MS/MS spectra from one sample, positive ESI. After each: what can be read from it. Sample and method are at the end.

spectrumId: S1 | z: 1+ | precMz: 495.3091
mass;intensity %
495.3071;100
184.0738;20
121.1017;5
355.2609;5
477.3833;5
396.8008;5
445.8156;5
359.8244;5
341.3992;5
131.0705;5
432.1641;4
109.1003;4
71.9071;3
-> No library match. No confident formula. Fragments with one fitting formula: 131.0705 C6H11O3+, 121.1017 C9H13+. RT = 365 s

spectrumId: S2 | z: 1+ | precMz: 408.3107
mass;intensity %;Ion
355.2635;100;C24H35O2+ (2 H2O + NH3 lost)
337.2528;46;C24H33O+ (H9NO3 lost)
373.2738;41;C24H37O3+ (H2O + NH3 lost)
356.2661;15;
95.0856;15;C7H11+
147.1169;11;C11H15+
109.1014;11;C8H13+
90.9767;10;
159.1171;10;C12H15+
107.0857;10;C8H11+
121.1010;9;C9H13+
161.1330;9;C12H17+
98.9843;9;
203.1797;9;C15H23+
213.1640;9;C16H21+
119.0857;8;C9H11+
319.2420;8;C24H31+ (H11NO4 lost)
135.1170;7;C10H15+
145.1018;7;C11H13+
338.2553;7;
133.1016;7;C10H13+
175.1484;7;C13H19+
149.1328;4;
81.0702;4;
227.1806;4;
408.3126;4;C24H42NO4+ (precursor)
374.2776;4;
149.0962;4;
241.1959;4;
173.1325;4;
199.1482;4;
123.1163;4;
177.1644;3;
157.1010;3;
105.0699;3;
-> Tentatively 7alpha-hydroxy-3-oxo-5beta-cholan-24-oate, CC(CCC(=O)O)C1CCC2C3C(O)CC4CC(=O)CCC4(C)C3CCC12C or a related isomer (C24H38O4, [M+NH4]+). Likely class: Steroids and steroid derivatives. RT = 359 s.
Possible structures for C24H38O4 [M+NH4]+ (probability): Apocholic acid, CC(CCC(=O)O)C1CCC2=C3CCC4CC(O)CCC4(C)C3CC(O)C21C (0.30) | 7alpha-hydroxy-3-oxo-5beta-cholan-24-oate, CC(CCC(=O)O)C1CCC2C3C(O)CC4CC(=O)CCC4(C)C3CCC12C (0.12) | none of these (0.58)

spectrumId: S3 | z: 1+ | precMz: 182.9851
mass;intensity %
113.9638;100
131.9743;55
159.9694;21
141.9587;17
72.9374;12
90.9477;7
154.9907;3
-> Likely inorganic or metal-containing ion. RT = 363 s

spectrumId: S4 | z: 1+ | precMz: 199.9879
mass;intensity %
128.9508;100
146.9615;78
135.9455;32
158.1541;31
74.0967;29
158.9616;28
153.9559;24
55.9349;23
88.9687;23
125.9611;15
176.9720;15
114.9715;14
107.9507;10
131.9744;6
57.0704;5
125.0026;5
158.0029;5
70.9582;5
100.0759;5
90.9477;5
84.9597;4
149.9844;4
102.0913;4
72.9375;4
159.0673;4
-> Likely inorganic or metal-containing ion. RT = 360 s

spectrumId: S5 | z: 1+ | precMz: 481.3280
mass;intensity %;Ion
481.3301;100;C29H46NaO4+ (precursor)
149.0964;23;C10H13O+
411.3277;21;C28H43O2+ (CH3NaO2 lost)
104.1072;7;
95.0856;6;C7H11+
126.0222;5;
81.0702;5;C6H9+
184.0734;4;C9H12O4+•
109.1015;4;C8H13+
335.2031;3;
171.8032;3;
149.0862;3;
112.0017;3;
107.0078;3;
67.0546;3;C5H7+
-> C29H46NaO4+; most likely C29H46O4 as [M+Na]+. No structure assigned. Another ion of the same compound would help confirm this. RT = 359 s

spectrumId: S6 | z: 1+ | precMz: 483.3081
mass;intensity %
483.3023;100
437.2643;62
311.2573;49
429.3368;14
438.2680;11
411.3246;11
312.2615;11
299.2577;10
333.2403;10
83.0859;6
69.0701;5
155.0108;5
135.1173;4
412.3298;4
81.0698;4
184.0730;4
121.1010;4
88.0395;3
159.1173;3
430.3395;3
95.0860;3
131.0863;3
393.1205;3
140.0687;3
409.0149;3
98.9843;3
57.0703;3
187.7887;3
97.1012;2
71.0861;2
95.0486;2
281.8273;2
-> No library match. No confident formula. Fragments with one fitting formula: 159.1173 C12H15+, 135.1173 C10H15+, 121.1010 C9H13+, 88.0395 C3H6NO2+, 83.0859 C6H11+, 81.0698 C6H9+, 69.0701 C5H9+. RT = 359 s

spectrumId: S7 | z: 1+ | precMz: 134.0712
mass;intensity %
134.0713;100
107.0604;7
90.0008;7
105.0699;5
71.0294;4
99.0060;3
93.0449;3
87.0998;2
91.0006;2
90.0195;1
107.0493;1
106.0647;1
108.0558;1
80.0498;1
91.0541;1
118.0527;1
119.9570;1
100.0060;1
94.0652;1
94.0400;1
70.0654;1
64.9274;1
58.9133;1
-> The ion is C7H8N3+. RT = 361 s

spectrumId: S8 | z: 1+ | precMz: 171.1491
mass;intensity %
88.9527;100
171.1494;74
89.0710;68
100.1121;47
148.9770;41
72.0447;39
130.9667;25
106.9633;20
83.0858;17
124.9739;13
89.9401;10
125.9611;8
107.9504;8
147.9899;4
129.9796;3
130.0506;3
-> C9H19N2O+; most likely C9H18N2O as [M+H]+. No structure assigned. RT = 367 s

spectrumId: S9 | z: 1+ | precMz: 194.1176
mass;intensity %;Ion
194.1177;100;C11H16NO2+ (precursor)
135.0441;54;C8H7O2+ (C3H9N lost)
58.0656;15;C3H8N+
107.0492;3;C7H7O+ (C4H9NO lost)
-> [M]+ of C11H16NO2; best candidate, uncertain: (4-carboxyphenyl)methyl-trimethylazanium, C[N+](C)(C)Cc1ccc(C(=O)O)cc1. RT = 368 s.
Possible structures for C11H16NO2 [M]+ (probability): (4-carboxyphenyl)methyl-trimethylazanium, C[N+](C)(C)Cc1ccc(C(=O)O)cc1 (0.58) | (3-carboxyphenyl)methyl-trimethylazanium, C[N+](C)(C)Cc1cccc(C(=O)O)c1 (0.06) | none of these (0.36)

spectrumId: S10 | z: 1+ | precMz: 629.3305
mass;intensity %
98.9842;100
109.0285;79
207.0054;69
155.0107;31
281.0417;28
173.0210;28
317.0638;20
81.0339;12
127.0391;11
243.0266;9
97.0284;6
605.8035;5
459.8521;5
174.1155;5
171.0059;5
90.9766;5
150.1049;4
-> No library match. Formula candidates: C28H54O13P+ (score 0.64, explains 88%); C33H50NaO10+ (score 0.18, explains 88%); C29H50N4O9P+ (score 0.08, explains 91%). The first would be C28H53O13P as [M+H]+. Assuming C28H54O13P+: fragment formulas: 317.0638 C9H18O10P+, 281.0417 C9H14O8P+, 243.0266 C6H12O8P+, 207.0054 C6H8O6P+, 173.0210 C3H10O6P+, 171.0059 C3H8O6P+, 155.0107 C3H8O5P+, 127.0391 C6H7O3+, 109.0285 C6H5O2+, 98.9842 H4O4P+, 97.0284 C5H5O2+, 81.0339 C5H5O+. RT = 362 s

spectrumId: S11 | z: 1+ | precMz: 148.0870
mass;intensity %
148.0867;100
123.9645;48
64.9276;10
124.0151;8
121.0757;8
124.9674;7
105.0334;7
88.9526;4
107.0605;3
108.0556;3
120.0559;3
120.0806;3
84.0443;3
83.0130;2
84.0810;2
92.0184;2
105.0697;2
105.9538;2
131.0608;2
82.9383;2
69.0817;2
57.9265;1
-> Tentative composition C8H10N3+. A better scan would help confirm this. RT = 360 s

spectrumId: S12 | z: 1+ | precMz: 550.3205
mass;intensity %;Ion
151.0756;100;C9H11O2+
191.1071;54;C12H15O2+
126.0223;45;C2H8NO3S+
205.1221;28;C13H17O2+
95.0858;11;C7H11+
109.1010;11;C8H13+
437.2635;10;
447.3478;8;C28H47O4+
226.2141;8;
521.4034;7;
177.0912;7;C11H13O2+
463.7013;7;
492.4808;7;
156.8911;6;
-> C30H48NO6S+; most likely C30H47NO6S as [M+H]+. No structure assigned. Likely class: Prenol lipids. RT = 369 s

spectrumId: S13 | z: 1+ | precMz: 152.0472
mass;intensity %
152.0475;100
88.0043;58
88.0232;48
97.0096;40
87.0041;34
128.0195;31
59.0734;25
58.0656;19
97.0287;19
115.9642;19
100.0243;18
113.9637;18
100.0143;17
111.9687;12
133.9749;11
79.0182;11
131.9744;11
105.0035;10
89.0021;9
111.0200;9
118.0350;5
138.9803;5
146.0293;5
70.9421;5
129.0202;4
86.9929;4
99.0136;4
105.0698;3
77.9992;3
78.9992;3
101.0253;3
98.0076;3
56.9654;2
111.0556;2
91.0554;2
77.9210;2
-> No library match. No confident formula. Fragments with one fitting formula: 97.0287 C5H5O2+, 79.0182 C5H3O+, 58.0656 C3H8N+. RT = 363 s

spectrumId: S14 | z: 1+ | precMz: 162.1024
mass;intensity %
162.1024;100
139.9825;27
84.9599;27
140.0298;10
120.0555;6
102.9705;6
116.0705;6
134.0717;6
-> Tentative composition C9H12N3+. A better scan would help confirm this. RT = 365 s

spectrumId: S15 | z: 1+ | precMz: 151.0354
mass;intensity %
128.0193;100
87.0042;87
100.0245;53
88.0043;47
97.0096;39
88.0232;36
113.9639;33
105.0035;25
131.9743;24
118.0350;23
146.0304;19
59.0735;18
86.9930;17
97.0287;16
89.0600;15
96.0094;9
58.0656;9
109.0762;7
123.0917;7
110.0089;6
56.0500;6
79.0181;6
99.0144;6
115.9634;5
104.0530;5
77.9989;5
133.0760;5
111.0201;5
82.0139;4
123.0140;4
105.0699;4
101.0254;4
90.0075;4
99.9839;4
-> Reads as magnesium adduct ion (MgC5H7N2O2+). RT = 366 s
